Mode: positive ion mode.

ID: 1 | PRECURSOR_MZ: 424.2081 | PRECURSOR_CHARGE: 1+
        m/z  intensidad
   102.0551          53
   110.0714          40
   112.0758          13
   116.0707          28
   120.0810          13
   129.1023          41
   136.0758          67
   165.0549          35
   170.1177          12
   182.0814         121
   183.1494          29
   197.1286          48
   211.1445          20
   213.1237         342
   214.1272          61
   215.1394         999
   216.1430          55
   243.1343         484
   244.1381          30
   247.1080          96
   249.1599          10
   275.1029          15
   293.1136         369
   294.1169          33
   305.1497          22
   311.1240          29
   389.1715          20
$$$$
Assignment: [M+H]+ of C20H29N3O7; a weak lead is Ile-Tyr-Glu, CCC(C)C(N)C(=O)NC(Cc1ccc(O)cc1)C(=O)NC(CCC(=O)O)C(=O)O or something close to it. Elutes at 2.0 min.
Peak formulas, by exact mass: 293.1136 C14H17N2O5+; 247.1080 C13H15N2O3+; 243.1343 C11H19N2O4+; 215.1394 C10H19N2O3+; 213.1237 C10H17N2O3+; 197.1286 C10H17N2O2+; 182.0814 C9H12NO3+; 136.0758 C8H10NO+; 102.0551 C4H8NO2+

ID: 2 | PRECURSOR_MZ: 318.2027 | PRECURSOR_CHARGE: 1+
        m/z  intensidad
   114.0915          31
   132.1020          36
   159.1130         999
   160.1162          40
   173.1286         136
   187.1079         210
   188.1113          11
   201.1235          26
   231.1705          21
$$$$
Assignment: Likely formula C14H27N3O5 ([M+H]+, ion C14H28N3O5+). Likely class: Carboxylic acids and derivatives. Elutes at 2.0 min.
Peak formulas, by exact mass: 187.1079 C8H15N2O3+; 173.1286 C8H17N2O2+; 159.1130 C7H15N2O2+
Structure candidates for C14H27N3O5 [M+H]+, most likely first: Ser-Val-Leu, CC(C)CC(NC(=O)C(NC(=O)C(N)CO)C(C)C)C(=O)O 0.25; Ser-Val-Ile, CCC(C)C(NC(=O)C(NC(=O)C(N)CO)C(C)C)C(=O)O 0.12; none of these 0.63

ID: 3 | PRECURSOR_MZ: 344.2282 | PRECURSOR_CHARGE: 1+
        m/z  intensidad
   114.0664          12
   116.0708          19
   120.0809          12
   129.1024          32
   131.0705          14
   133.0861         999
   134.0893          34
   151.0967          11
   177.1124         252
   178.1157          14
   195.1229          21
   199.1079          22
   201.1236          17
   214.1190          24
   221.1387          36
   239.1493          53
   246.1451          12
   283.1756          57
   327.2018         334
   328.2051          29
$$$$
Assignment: Likely heptaethylene glycol, OCCOCCOCCOCCOCCOCCOCCO (C14H30O8, [M+NH4]+). Elutes at 2.0 min.
Peak formulas, by exact mass: 327.2018 C14H31O8+; 283.1756 C12H27O7+; 239.1493 C10H23O6+; 177.1124 C8H17O4+; 133.0861 C6H13O3+
Structure candidates for C14H30O8 [M+NH4]+, most likely first: heptaethylene glycol, OCCOCCOCCOCCOCCOCCOCCO 0.80; none of these 0.20

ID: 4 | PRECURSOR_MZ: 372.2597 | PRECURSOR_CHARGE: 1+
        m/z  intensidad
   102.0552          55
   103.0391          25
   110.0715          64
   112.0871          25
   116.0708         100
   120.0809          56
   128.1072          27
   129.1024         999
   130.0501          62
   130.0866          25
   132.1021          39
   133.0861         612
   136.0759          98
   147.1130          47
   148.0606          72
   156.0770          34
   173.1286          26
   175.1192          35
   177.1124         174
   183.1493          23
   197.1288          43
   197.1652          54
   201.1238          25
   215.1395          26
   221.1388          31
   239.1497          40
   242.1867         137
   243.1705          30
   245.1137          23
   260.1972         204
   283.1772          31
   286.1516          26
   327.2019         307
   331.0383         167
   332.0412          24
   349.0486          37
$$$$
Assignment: Neutral losses: C2H7N to 327.2019. By mass alone: 148.0606 C5H10NO4+, 136.0759 C8H10NO+, 133.0861 C6H13O3+, 130.0501 C5H8NO3+, 116.0708 C5H10NO2+, 110.0715 C5H8N3+, 102.0552 C4H8NO2+. Elutes at 2.0 min.

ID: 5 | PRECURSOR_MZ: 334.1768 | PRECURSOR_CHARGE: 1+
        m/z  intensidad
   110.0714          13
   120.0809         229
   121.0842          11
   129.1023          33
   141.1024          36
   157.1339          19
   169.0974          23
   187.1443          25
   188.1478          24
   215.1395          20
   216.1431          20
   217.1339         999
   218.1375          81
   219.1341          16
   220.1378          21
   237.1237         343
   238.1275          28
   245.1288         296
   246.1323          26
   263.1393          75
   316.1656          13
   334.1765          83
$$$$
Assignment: [M+H]+ of C17H23N3O4; a weak lead is Pro-Phe-Ala, CC(NC(=O)C(Cc1ccccc1)NC(=O)C1CCCN1)C(=O)O or something close to it. Elutes at 2.0 min.
Peak formulas, by exact mass: 334.1765 precursor; 263.1393 C14H19N2O3+; 245.1288 C14H17N2O2+; 237.1237 C12H17N2O3+; 217.1339 C13H17N2O+
Structure candidates for C17H23N3O4 [M+H]+, most likely first: Pro-Phe-Ala, CC(NC(=O)C(Cc1ccccc1)NC(=O)C1CCCN1)C(=O)O 0.39; none of these 0.61

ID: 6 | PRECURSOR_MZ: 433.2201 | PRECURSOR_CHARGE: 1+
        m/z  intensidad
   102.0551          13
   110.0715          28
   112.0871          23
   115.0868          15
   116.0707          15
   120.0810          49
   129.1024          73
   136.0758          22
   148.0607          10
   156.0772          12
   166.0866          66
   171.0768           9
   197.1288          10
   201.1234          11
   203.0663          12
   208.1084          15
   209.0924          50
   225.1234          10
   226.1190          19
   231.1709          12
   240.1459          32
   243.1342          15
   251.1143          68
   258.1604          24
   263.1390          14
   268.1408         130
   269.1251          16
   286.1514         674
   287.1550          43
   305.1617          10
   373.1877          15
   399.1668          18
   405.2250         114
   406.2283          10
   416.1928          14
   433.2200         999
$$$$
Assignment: Likely formula C20H28N6O5 ([M+H]+, ion C20H29N6O5+). Elutes at 2.0 min.
Peak formulas, by exact mass: 433.2200 precursor; 405.2250 C19H29N6O4+; 286.1514 C11H20N5O4+; 268.1408 C11H18N5O3+; 251.1143 C11H15N4O3+; 240.1459 C10H18N5O2+; 209.0924 C10H13N2O3+; 166.0866 C9H12NO2+; 110.0715 C5H8N3+

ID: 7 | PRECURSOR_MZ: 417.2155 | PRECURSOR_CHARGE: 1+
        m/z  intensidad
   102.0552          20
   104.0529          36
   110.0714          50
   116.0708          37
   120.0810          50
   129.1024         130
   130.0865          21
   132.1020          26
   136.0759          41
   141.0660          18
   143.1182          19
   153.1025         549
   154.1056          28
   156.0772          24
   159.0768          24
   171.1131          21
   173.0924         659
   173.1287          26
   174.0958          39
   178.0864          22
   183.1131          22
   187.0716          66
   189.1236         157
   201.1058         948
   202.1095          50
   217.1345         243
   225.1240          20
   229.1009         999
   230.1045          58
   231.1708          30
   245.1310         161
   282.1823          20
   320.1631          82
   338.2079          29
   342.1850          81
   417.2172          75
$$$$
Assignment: Likely formula C18H32N4O5S ([M+H]+, ion C18H33N4O5S+). This scan alone may not settle the call. Elutes at 2.0 min.
Peak formulas, by exact mass: 417.2172 precursor; 342.1850 C16H28N3O3S+; 320.1631 C13H26N3O4S+; 217.1345 C13H17N2O+; 201.1058 C9H17N2OS+; 189.1236 C8H17N2O3+; 187.0716 C7H11N2O4+; 173.0924 C7H13N2O3+; 153.1025 C8H13N2O+; 136.0759 C8H10NO+; 110.0714 C5H8N3+

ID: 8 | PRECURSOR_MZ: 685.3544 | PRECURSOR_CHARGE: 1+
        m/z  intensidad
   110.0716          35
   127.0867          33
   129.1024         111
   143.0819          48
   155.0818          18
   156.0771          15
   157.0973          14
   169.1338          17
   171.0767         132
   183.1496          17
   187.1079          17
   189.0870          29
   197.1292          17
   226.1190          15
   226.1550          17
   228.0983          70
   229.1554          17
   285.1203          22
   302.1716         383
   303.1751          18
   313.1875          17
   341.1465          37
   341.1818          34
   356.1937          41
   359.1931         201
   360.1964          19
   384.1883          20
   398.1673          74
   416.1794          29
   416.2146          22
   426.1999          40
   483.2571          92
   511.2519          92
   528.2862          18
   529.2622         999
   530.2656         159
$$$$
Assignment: By mass alone: 171.0767 C7H11N2O3+. Elutes at 2.0 min.

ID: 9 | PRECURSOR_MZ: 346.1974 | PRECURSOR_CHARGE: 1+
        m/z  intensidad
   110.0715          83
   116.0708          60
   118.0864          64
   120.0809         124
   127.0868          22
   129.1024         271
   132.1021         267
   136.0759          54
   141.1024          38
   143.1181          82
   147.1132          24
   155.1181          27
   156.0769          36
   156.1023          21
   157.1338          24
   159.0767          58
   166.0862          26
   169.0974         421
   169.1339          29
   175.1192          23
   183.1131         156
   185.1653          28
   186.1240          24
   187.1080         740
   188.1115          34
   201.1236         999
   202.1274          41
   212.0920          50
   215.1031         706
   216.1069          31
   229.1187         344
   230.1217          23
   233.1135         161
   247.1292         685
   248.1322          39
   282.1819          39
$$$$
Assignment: [M+H]+ of C15H27N3O6; a weak lead is Ile-Asp-Val, CCC(C)C(N)C(=O)NC(CC(=O)O)C(=O)NC(C(=O)O)C(C)C or something close to it. Elutes at 2.0 min.
Peak formulas, by exact mass: 247.1292 C10H19N2O5+; 233.1135 C9H17N2O5+; 229.1187 C10H17N2O4+; 215.1031 C9H15N2O4+; 212.0920 C10H14NO4+; 201.1236 C9H17N2O3+; 187.1080 C8H15N2O3+; 183.1131 C9H15N2O2+; 169.0974 C8H13N2O2+; 159.0767 C6H11N2O3+; 143.1181 C7H15N2O+; 136.0759 C8H10NO+; 132.1021 C6H14NO2+; 118.0864 C5H12NO2+; 116.0708 C5H10NO2+; 110.0715 C5H8N3+

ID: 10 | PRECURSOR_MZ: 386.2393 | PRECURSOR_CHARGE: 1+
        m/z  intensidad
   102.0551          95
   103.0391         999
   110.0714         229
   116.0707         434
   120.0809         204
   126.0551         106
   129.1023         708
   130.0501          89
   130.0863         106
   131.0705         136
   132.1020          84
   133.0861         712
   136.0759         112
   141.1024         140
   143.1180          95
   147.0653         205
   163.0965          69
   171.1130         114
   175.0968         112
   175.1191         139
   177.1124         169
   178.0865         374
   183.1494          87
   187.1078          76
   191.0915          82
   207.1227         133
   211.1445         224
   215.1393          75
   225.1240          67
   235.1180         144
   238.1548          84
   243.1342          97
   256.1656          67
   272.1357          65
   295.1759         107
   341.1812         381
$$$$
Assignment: Best ion formula, uncertain: C16H36NO9+. This scan alone may not settle the call. Elutes at 2.0 min.
Peak formulas, by exact mass: 341.1812 C14H29O9+; 295.1759 C13H27O7+; 207.1227 C9H19O5+; 191.0915 C8H15O5+; 178.0865 C10H12NO2+; 177.1124 C8H17O4+; 175.0968 C8H15O4+; 163.0965 C7H15O4+; 147.0653 C6H11O4+; 133.0861 C6H13O3+; 131.0705 C6H11O3+; 103.0391 C4H7O3+

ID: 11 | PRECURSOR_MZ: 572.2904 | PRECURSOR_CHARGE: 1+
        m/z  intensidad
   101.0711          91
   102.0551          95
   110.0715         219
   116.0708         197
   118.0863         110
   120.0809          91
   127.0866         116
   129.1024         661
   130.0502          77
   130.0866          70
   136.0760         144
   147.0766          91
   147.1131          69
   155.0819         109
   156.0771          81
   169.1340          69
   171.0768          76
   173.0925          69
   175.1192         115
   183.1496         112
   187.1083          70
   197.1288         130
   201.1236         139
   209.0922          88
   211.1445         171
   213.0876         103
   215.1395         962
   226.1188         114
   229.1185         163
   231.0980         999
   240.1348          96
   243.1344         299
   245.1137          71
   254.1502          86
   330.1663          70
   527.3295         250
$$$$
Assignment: Likely formula C25H41N5O10 ([M+H]+, ion C25H42N5O10+). This scan alone may not settle the call. Elutes at 2.1 min.
Peak formulas, by exact mass: 330.1663 C14H24N3O6+; 254.1502 C12H20N3O3+; 245.1137 C10H17N2O5+; 243.1344 C11H19N2O4+; 240.1348 C11H18N3O3+; 231.0980 C9H15N2O5+; 229.1185 C10H17N2O4+; 226.1188 C10H16N3O3+; 215.1395 C10H19N2O3+; 213.0876 C9H13N2O4+; 211.1445 C11H19N2O2+; 209.0922 C10H13N2O3+; 201.1236 C9H17N2O3+; 197.1288 C10H17N2O2+; 187.1083 C8H15N2O3+; 183.1496 C10H19N2O+; 175.1192 C6H15N4O2+; 173.0925 C7H13N2O3+; 171.0768 C7H11N2O3+; 169.1340 C9H17N2O+; 156.0771 C6H10N3O2+; 155.0819 C7H11N2O2+; 147.1131 C6H15N2O2+; 147.0766 C5H11N2O3+; 136.0760 C8H10NO+; 130.0866 C6H12NO2+; 130.0502 C5H8NO3+; 127.0866 C6H11N2O+; 118.0863 C5H12NO2+; 116.0708 C5H10NO2+; 110.0715 C5H8N3+; 102.0551 C4H8NO2+; 101.0711 C4H9N2O+

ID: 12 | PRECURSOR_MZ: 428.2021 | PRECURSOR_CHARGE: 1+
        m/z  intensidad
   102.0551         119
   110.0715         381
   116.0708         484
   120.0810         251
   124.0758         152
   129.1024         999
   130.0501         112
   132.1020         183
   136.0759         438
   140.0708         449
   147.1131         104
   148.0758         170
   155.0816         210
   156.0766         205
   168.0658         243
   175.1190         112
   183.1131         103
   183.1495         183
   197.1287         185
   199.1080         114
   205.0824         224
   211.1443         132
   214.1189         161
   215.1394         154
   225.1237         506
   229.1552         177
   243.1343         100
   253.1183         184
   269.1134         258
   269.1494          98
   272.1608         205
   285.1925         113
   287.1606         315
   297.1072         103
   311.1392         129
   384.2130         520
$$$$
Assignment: Neutral losses: CO2 to 384.2130, C8H13NO5 to 225.1237. By mass alone: 168.0658 C8H10NO3+, 156.0766 C6H10N3O2+, 155.0816 C7H11N2O2+, 147.1131 C6H15N2O2+, 140.0708 C7H10NO2+, 136.0759 C8H10NO+, 132.1020 C6H14NO2+, 130.0501 C5H8NO3+, 124.0758 C7H10NO+, 116.0708 C5H10NO2+, 110.0715 C5H8N3+, 102.0551 C4H8NO2+. Candidate ion formulas, none certain: C19H30N3O8+ (score 0.15, explains 100%). Elutes at 2.1 min.

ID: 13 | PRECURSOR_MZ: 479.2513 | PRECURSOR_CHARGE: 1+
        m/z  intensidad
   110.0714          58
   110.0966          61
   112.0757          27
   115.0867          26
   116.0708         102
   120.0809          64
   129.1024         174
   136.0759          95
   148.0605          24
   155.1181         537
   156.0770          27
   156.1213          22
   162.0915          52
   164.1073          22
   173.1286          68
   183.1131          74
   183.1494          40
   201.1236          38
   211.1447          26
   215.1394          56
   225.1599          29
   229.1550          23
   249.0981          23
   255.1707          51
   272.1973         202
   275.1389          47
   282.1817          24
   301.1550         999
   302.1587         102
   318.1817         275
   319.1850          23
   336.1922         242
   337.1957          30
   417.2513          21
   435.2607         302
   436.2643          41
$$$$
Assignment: Neutral losses: CO2 to 435.2607. By mass alone: 173.1286 C8H17N2O2+, 155.1181 C8H15N2O+, 136.0759 C8H10NO+, 116.0708 C5H10NO2+, 110.0966 C7H12N+, 110.0714 C5H8N3+. Elutes at 2.1 min.

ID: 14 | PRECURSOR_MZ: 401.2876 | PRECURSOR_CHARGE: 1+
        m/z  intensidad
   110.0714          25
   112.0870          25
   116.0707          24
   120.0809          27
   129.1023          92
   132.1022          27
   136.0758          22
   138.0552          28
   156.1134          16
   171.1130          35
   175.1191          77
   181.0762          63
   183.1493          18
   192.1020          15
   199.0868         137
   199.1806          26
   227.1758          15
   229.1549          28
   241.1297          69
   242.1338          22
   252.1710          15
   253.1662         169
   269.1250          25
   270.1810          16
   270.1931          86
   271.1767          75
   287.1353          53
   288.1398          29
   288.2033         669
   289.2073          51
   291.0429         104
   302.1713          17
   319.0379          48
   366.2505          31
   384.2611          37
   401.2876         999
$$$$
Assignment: [M+H]+ of C18H36N6O4; probably leucylisoleucylarginine, CCC(C)C(NC(=O)C(N)CC(C)C)C(=O)NC(CCCN=C(N)N)C(=O)O or a near isomer. Elutes at 2.1 min.
Peak formulas, by exact mass: 401.2876 precursor; 384.2611 C18H34N5O4+; 366.2505 C18H32N5O3+; 288.2033 C12H26N5O3+; 271.1767 C12H23N4O3+; 270.1931 C12H24N5O2+; 253.1662 C12H21N4O2+; 241.1297 C10H17N4O3+; 229.1549 C11H21N2O3+; 199.0868 C12H11N2O+; 181.0762 C12H9N2+; 175.1191 C6H15N4O2+; 171.1130 C8H15N2O2+; 138.0552 C7H8NO2+; 132.1022 C6H14NO2+

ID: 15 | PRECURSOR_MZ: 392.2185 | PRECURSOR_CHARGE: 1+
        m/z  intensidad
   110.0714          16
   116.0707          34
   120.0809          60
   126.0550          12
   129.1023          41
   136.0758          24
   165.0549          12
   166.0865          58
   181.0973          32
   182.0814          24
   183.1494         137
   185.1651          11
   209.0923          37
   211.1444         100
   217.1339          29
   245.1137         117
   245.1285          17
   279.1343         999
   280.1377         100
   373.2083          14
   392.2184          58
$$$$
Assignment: [M+H]+ of C20H29N3O5; a weak lead is Ile-Pro-Tyr, CCC(C)C(N)C(=O)N1CCCC1C(=O)NC(Cc1ccc(O)cc1)C(=O)O or something close to it. Elutes at 2.2 min.
Peak formulas, by exact mass: 392.2184 precursor; 279.1343 C14H19N2O4+; 245.1137 C10H17N2O5+; 211.1444 C11H19N2O2+; 183.1494 C10H19N2O+; 166.0865 C9H12NO2+
Structure candidates for C20H29N3O5 [M+H]+, most likely first: Ile-Pro-Tyr, CCC(C)C(N)C(=O)N1CCCC1C(=O)NC(Cc1ccc(O)cc1)C(=O)O 0.16; Leu-Pro-Tyr, CC(C)CC(N)C(=O)N1CCCC1C(=O)NC(Cc1ccc(O)cc1)C(=O)O 0.11; none of these 0.73

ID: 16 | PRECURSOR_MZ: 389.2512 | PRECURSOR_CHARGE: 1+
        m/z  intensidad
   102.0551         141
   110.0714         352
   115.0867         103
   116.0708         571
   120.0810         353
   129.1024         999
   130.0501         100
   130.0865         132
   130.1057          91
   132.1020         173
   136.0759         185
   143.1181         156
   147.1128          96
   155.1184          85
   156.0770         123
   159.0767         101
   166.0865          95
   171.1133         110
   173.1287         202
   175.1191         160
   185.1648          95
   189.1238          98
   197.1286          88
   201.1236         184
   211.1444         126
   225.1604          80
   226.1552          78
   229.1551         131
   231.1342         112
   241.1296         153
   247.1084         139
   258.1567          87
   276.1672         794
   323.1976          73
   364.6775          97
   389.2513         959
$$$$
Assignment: Likely formula C16H32N6O5 ([M+H]+, ion C16H33N6O5+). This scan alone may not settle the call. Elutes at 2.2 min.
Peak formulas, by exact mass: 389.2513 precursor; 276.1672 C10H22N5O4+; 258.1567 C10H20N5O3+; 241.1296 C10H17N4O3+; 231.1342 C10H19N2O4+; 229.1551 C11H21N2O3+; 226.1552 C11H20N3O2+; 225.1604 C12H21N2O2+; 211.1444 C11H19N2O2+; 201.1236 C9H17N2O3+; 197.1286 C10H17N2O2+; 189.1238 C8H17N2O3+; 185.1648 C10H21N2O+; 175.1191 C6H15N4O2+; 173.1287 C8H17N2O2+; 171.1133 C8H15N2O2+; 166.0865 C9H12NO2+; 159.0767 C6H11N2O3+; 156.0770 C6H10N3O2+; 155.1184 C8H15N2O+; 147.1128 C6H15N2O2+; 143.1181 C7H15N2O+; 136.0759 C8H10NO+; 132.1020 C6H14NO2+; 130.0865 C6H12NO2+; 130.0501 C5H8NO3+; 116.0708 C5H10NO2+; 115.0867 C5H11N2O+; 110.0714 C5H8N3+; 102.0551 C4H8NO2+

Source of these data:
Organism: Variovorax sp. GV004
MS platform: Q Exactive
Study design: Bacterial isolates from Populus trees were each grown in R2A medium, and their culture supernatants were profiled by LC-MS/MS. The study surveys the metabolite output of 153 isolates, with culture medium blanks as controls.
Strain: Variovorax sp. GV004
Material: culture supernatant
Method: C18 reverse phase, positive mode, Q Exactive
Medium: R2A
Extract: methanol-water (1:1)
Dataset: Populus trees 153 microbial isolates
